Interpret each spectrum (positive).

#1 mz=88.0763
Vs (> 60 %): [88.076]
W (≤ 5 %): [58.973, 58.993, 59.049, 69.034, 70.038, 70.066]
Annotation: Ion C4H10NO+, likely [M+H]+ of C4H9NO; structure open. Retention time: 567 s. Energy setting: 35.

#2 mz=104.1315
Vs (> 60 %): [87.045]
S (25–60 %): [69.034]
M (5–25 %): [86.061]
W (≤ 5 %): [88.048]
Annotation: Unknown. The spectrum may be mixed. Retention time: 567 s. Energy setting: 35.

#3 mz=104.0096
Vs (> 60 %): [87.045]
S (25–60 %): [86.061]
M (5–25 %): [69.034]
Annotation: Not annotated. The spectrum may be mixed. Retention time: 567 s. Energy setting: 35.

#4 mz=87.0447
Vs (> 60 %): [69.034 [C4H5O+], 87.045 [C4H7O2+ (precursor)]]
M (5–25 %): [70.038]
W (≤ 5 %): [53.003, 68.050]
Annotation: Ion formula probably C4H7O2+. Retention time: 567 s. Energy setting: 35.

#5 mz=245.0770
Vs (> 60 %): [70.066 [C4H8N+]]
M (5–25 %): [84.045 [C4H6NO+], 134.045 [C4H8NO4+]]
W (≤ 5 %): [84.081, 88.040, 116.035, 147.113, 148.061, 181.061, 184.090]
Annotation: Ion C9H13N2O6+, likely [M+H]+ of C9H12N2O6; structure open. The spectrum may be mixed. Retention time: 567 s. Energy setting: 35.
Ranked candidates: 50% PyroGlu-Asp, O=C(O)CC(NC(=O)C1CCC(=O)N1)C(=O)O as [M+H]+; 4% NC(CCC(=O)O)C(=O)NC(CC(=O)O)C(=O)O as [M+H-H2O]+; 46% something else

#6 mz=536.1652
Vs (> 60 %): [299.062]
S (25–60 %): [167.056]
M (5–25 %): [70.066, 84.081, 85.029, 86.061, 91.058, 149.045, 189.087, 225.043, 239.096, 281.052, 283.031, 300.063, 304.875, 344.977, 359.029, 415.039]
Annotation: Fragments with one fitting formula: 149.045 C5H9O5+, 86.061 C4H8NO+, 85.029 C4H5O2+, 84.081 C5H10N+, 70.066 C4H8N+. Commonly read as 70.066 (proline immonium), though other structures fit. Retention time: 568 s. Energy setting: 35.

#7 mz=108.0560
Vs (> 60 %): [81.045 [C4H5N2+], 108.056 [C5H6N3+ (precursor)]]
S (25–60 %): [91.058]
M (5–25 %): [73.048, 90.055, 90.074]
W (≤ 5 %): [59.051, 90.052, 99.056]
Annotation: Ion C5H6N3+, likely [M+H]+ of C5H5N3; structure open. A better scan would help confirm this. Retention time: 568 s. Energy setting: 35.
Ranked candidates for C5H5N3 [M+H]+: 11% 2-(1H-imidazol-5-yl)acetonitrile, N#CCc1cnc[nH]1; 4% 2-(1H-pyrazol-5-yl)acetonitrile, N#CCc1ccn[nH]1; 85% something else

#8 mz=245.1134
Vs (> 60 %): [70.066 [C4H8N+]]
S (25–60 %): [245.113 [C10H17N2O5+ (precursor)]]
M (5–25 %): [84.045 [C4H6NO+], 134.045 [C4H8NO4+]]
W (≤ 5 %): [71.069, 84.081, 88.040 [C3H6NO2+], 116.035, 129.103, 148.061, 181.061, 184.091, 227.067, 229.155]
Annotation: Tentatively Prolylglutamic acid, O=C(O)CCC(NC(=O)C1CCCN1)C(=O)O or a related isomer (C10H16N2O5, [M+H]+). Retention time: 568 s. Energy setting: 35.
Ranked candidates for C10H16N2O5 [M+H]+: 53% Prolylglutamic acid, O=C(O)CCC(NC(=O)C1CCCN1)C(=O)O; 47% something else

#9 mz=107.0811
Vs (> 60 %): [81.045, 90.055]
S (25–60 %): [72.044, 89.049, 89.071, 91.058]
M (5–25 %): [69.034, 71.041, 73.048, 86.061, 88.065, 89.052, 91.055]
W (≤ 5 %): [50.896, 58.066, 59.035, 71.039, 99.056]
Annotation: Mass differences fit NH3 to 90.055, H2O to 89.071, H2O + NH3 to 72.044. Fragments with one fitting formula: 90.055 C3H8NO2+, 89.071 C3H9N2O+. Retention time: 569 s. Energy setting: 35.

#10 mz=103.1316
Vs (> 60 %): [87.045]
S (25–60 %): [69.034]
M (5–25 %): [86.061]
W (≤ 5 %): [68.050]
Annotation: Not annotated. Retention time: 570 s. Energy setting: 35.

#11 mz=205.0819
Vs (> 60 %): [90.056 [C3H8NO2+], 149.024, 159.077 [C6H11N2O3+]]
S (25–60 %): [70.030 [C3H4NO+], 70.066 [C4H8N+], 74.025 [C2H4NO2+], 87.045 [C4H7O2+], 88.040 [C3H6NO2+], 110.072, 116.071 [C5H10NO2+], 124.040 [C6H6NO2+], 170.045 [C7H8NO4+], 205.083 [C7H13N2O5+ (precursor)]]
M (5–25 %): [130.050 [C5H8NO3+], 145.061 [C5H9N2O3+], 148.060 [C5H10NO4+], 187.072 [C7H11N2O4+], 188.071]
Annotation: Ion C7H13N2O5+, likely [M+H]+ of C7H12N2O5; structure open. Retention time: 570 s. Energy setting: 35.
Ranked candidates for C7H12N2O5 [M+H]+: 11% aspartylalanine, CC(NC(=O)C(N)CC(=O)O)C(=O)O; 4% beta-aspartyl-alanine, CC(NC(=O)CC(N)C(=O)O)C(=O)O; 85% something else

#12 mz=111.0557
Vs (> 60 %): [111.056 [C5H7N2O+ (precursor)]]
S (25–60 %): [83.061 [C4H7N2+]]
M (5–25 %): [82.053]
W (≤ 5 %): [50.927, 50.951, 51.012, 67.981, 70.066, 93.045 [C5H5N2+], 95.061, 106.922]
Annotation: Ion C5H7N2O+, likely [M+H]+ of C5H6N2O; structure open. Retention time: 570 s. Energy setting: 35.
Ranked candidates for C5H6N2O [M+H]+: 20% Imidazole-4-acetaldehyde, O=CCc1c[nH]cn1; 80% something else

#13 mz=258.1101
Vs (> 60 %): [104.107 [C5H14NO+], 129.102]
S (25–60 %): [84.081 [C5H10N+], 130.087 [C6H12NO2+]]
M (5–25 %): [84.045 [C4H6NO+], 86.097 [C5H12N+], 102.055 [C4H8NO2+], 125.000 [C2H6O4P+], 147.113, 157.097, 184.074 [C5H15NO4P+], 195.113, 222.124, 240.134, 241.118, 258.111 [C8H21NO6P+ (precursor)]]
W (≤ 5 %): [70.066, 101.108]
Annotation: The ion is C8H21NO6P+. The spectrum may be mixed. Retention time: 571 s. Energy setting: 35.

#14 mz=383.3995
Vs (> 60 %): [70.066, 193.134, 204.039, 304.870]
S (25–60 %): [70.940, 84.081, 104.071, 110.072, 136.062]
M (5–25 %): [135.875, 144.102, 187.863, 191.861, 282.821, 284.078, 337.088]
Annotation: Ion formula probably C24H51N2O+. This ion alone may not settle the call. Much of the strong signal is not assigned to this ion. Retention time: 571 s. Energy setting: 35.

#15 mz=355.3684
Vs (> 60 %): [70.066 [C4H8N+], 110.072, 338.342 [C22H44NO+]]
S (25–60 %): [69.071 [C5H9+], 71.086 [C5H11+], 83.086 [C6H11+], 84.081 [C5H10N+], 97.102 [C7H13+], 204.777, 304.866, 321.316]
M (5–25 %): [57.071 [C4H9+], 63.958, 91.058, 135.117 [C10H15+], 149.133 [C11H17+], 303.306, 304.883]
Annotation: Ion formula probably C22H47N2O+. Retention time: 571 s. Energy setting: 35.

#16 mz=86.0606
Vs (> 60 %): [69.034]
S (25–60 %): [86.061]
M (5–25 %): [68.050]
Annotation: Mass differences fit NH3 to 69.034. Fragments with one fitting formula: 69.034 C4H5O+, 68.050 C4H6N+. Retention time: 572 s. Energy setting: 35.

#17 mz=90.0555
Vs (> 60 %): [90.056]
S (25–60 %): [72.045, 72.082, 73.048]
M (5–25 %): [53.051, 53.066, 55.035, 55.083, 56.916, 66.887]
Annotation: The ion is C3H8NO2+. Retention time: 572 s. Energy setting: 35.

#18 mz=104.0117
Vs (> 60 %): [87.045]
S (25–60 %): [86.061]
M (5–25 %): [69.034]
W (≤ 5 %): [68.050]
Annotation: Not annotated. The spectrum may be mixed. Retention time: 573 s. Energy setting: 35.

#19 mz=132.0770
Vs (> 60 %): [90.056 [C3H8NO2+], 132.077 [C4H10N3O2+ (precursor)]]
M (5–25 %): [86.061, 86.097, 87.056 [C3H7N2O+]]
W (≤ 5 %): [60.045, 74.024, 114.067, 114.092]
Annotation: Likely Creatine, CN(CC(=O)O)C(=N)N (C4H9N3O2, [M+H]+). Retention time: 573 s. Energy setting: 35.
Ranked candidates for C4H9N3O2 [M+H]+: 87% Creatine, CN(CC(=O)O)C(=N)N; 13% something else

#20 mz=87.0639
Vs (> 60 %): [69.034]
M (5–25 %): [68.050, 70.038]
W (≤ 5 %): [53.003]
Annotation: Unassigned. The spectrum may be mixed. Retention time: 573 s. Energy setting: 35.

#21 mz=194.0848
Vs (> 60 %): [194.085 [C7H16NO3S+ (precursor)]]
S (25–60 %): [72.082 [C4H10N+]]
M (5–25 %): [123.011 [C3H7O3S+], 135.044]
W (≤ 5 %): [54.018, 59.050, 70.066 [C4H8N+], 71.074, 74.007 [C2H4NS+], 84.082 [C5H10N+], 105.001 [C3H5O2S+], 110.072, 123.055, 141.022, 147.081, 163.039, 177.022, 190.171]
Annotation: Ion formula probably C7H16NO3S+. Retention time: 574 s. Energy setting: 35.

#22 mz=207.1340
Vs (> 60 %): [104.071 [C4H10NO2+]]
S (25–60 %): [87.045 [C4H7O2+]]
M (5–25 %): [50.970, 56.894, 56.907, 59.068, 60.901, 70.066 [C4H8N+], 93.991, 105.914, 110.072, 127.039, 153.839, 155.928, 195.113]
Annotation: Ion formula probably C8H19N2O4+. Retention time: 574 s. Energy setting: 35.

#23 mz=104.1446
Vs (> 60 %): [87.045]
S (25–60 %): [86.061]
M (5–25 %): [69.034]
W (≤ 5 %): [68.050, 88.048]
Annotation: No annotation. The spectrum may be mixed. Retention time: 574 s. Energy setting: 35.

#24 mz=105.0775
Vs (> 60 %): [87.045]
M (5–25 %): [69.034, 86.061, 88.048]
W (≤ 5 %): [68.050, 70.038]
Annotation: Unassigned. The spectrum may be mixed. Retention time: 574 s. Energy setting: 35.

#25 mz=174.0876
Vs (> 60 %): [70.066 [C4H8N+], 114.055 [C5H8NO2+]]
S (25–60 %): [127.087, 158.082, 174.088 [C6H12N3O3+ (precursor)]]
M (5–25 %): [60.057, 71.050 [C4H7O+], 84.081 [C5H10N+], 98.985, 100.076 [C5H10NO+], 112.076, 115.087 [C5H11N2O+], 116.071 [C5H10NO2+]]
W (≤ 5 %): [86.061 [C4H8NO+], 98.061 [C5H8NO+], 110.061, 128.082 [C5H10N3O+], 128.091]
Annotation: Ion C6H12N3O3+, likely [M+H]+ of C6H11N3O3; structure open. Retention time: 575 s. Energy setting: 35.
Ranked candidates for C6H11N3O3 [M+H]+: 49% 2-oxoarginine, N=C(N)NCCCC(=O)C(=O)O; 51% something else

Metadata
Organism or sample type: Bacteroides fragilis
MS platform: Thermo Q-Exactive HF
Preparation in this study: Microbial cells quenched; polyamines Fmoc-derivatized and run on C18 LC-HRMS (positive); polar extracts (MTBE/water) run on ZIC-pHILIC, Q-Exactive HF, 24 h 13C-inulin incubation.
Sample metadata: method: HILIC-HRMS; time: 24 h; treatment: 13C-labelled inulin tracer; strain: ATCC 25285; material: microbial cells
Title: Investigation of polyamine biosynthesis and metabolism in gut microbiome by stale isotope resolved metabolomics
